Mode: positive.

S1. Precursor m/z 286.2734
{85.101, 5%} "C6H13+" / {90.055, 100%} "C3H8NO2+"
{268.300, 25%} / {286.274, 32%} "C17H36NO2+ (precursor)"
Result: C17H36NO2+; most likely C17H35NO2 as [M+H]+. No structure assigned. Retention time: 5.1 min.

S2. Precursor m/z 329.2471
{79.054, 10%} "C6H7+" / {81.070, 15%} "C6H9+"
{91.054, 19%} "C7H7+" / {93.070, 15%} "C7H9+"
{95.086, 14%} "C7H11+" / {105.070, 13%} "C8H9+"
{107.086, 11%} "C8H11+" / {109.101, 10%} "C8H13+"
{117.070, 26%} "C9H9+" / {119.086, 17%} "C9H11+"
{121.101, 12%} "C9H13+" / {131.086, 29%} "C10H11+"
{133.101, 14%} "C10H13+" / {135.117, 12%} "C10H15+"
{145.101, 21%} "C11H13+" / {159.117, 19%} "C12H15+"
{161.132, 9%} "C12H17+" / {173.132, 19%} "C13H17+"
{187.148, 11%} "C14H19+" / {201.164, 11%} "C15H21+"
{311.236, 10%} "C22H31O+ (loss of H2O)" / {329.247, 100%} "C22H33O2+ (precursor)"
Result: Probably FA 22:5;O, C22H34O3, as [M+H-H2O]+. Retention time: 5.4 min.

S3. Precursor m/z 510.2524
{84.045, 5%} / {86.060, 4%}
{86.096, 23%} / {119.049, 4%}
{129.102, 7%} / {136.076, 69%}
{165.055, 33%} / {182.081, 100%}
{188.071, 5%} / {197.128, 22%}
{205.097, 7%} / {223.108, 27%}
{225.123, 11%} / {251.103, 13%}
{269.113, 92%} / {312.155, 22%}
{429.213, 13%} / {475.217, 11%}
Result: Precursor loses H2O + NH3 to 475.217. By mass alone: 136.076 C8H10NO+, 129.102 C6H13N2O+, 86.096 C5H12N+. No formula scored well. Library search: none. Retention time: 2.2 min.

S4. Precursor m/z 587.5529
{82.065, 2%} "C5H8N+" / {252.268, 1%} "C17H34N+"
{253.272, 1%} / {264.268, 20%} "C18H34N+"
{265.272, 19%} / {282.280, 2%} "C18H36NO+"
{283.282, 2%} / {569.511, 2%}
{587.549, 100%} "C38H71N2O2+ (precursor)"
Result: Ion formula probably C38H71N2O2+. A better scan would help confirm this. Retention time: 8.0 min.
Possible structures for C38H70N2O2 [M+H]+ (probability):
- CCCCCC=CCC=CCCCCCCCC(=O)NCCCCNC(=O)CCCCCCCC=CCCCCCC (in silico) 9%
- CCCCCC=CCC=CCCCCCCCC(=O)NCCNC(=O)CCCCCCCC=CCCCCCCCC 3%
- other 88%

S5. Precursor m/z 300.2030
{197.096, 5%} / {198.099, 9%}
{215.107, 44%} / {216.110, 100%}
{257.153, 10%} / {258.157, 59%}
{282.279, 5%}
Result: Ion formula probably C20H27O2+. The selected precursor is its M+1 isotope peak. Retention time: 4.9 min.

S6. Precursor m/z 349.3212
{149.107, 39%} "C9H13N2+" / {331.311, 100%} "C22H39N2+ (loss of H2O)"
{349.322, 89%} "C22H41N2O+ (precursor)"
Result: C22H41N2O+; most likely C22H40N2O as [M+H]+. No structure assigned. Retention time: 5.2 min.

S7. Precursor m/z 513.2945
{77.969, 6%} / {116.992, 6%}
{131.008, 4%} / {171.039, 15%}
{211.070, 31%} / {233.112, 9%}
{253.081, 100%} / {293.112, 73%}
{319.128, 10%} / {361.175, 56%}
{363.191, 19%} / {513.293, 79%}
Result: Formula candidates: C31H46O2PS+ (score 0.20, explains 100%). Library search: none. Retention time: 6.8 min.

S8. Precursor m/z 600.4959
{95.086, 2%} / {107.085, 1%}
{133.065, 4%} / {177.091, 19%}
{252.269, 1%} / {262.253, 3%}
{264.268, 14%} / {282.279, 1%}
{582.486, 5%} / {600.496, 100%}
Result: Precursor loses H2O to 582.486. Formula candidates: C38H66NO4+ (score 0.80, explains 80%); C36H67NNaO4+ (score 0.20, explains 83%). If right, neutral C38H65NO4, [M+H]+. If C38H66NO4+: main product ions: 582.486 C38H64NO3+, 282.279 C18H36NO+, 264.268 C18H34N+, 262.253 C18H32N+, 252.269 C17H34N+, 177.091 C11H13O2+, 133.065 C9H9O+, 107.085 C8H11+, 95.086 C7H11+. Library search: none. Retention time: 7.2 min.

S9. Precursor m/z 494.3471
{79.054, 28%} "C6H7+" / {81.034, 23%} "C5H5O+"
{81.070, 42%} "C6H9+" / {83.086, 25%} "C6H11+"
{91.054, 21%} "C7H7+" / {93.070, 29%} "C7H9+"
{95.049, 37%} "C6H7O+" / {95.086, 28%} "C7H11+"
{97.101, 40%} "C7H13+" / {105.070, 29%} "C8H9+"
{107.086, 24%} "C8H11+" / {109.101, 76%} "C8H13+"
{119.085, 22%} "C9H11+" / {123.044, 100%} "C7H7O2+"
{124.052, 74%} "C7H8O2+•" / {125.060, 28%} "C7H9O2+"
{125.096, 40%} "C8H13O+" / {133.101, 17%} "C10H13+"
{137.096, 34%} "C9H13O+" / {189.112, 21%} "C9H17O4+"
{223.133, 35%} "C13H19O3+" / {293.211, 26%} "C18H29O3+"
Result: Ion formula probably C28H48NO6+. Retention time: 5.9 min.

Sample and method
Species: Homo sapiens
Mass spectrometer: Q Exactive
Study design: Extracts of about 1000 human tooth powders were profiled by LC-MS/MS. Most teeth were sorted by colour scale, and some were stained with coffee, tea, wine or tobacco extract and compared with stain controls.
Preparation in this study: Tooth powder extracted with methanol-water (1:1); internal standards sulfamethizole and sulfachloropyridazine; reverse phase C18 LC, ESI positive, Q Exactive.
Sample metadata: extract: methanol-water (1:1); method: C18 reverse phase, ESI positive, Q Exactive; material: tooth powder; clinical group: no disease reported
Title: phase2 1000 teeth
Tags: Teeth, Stains
Accession: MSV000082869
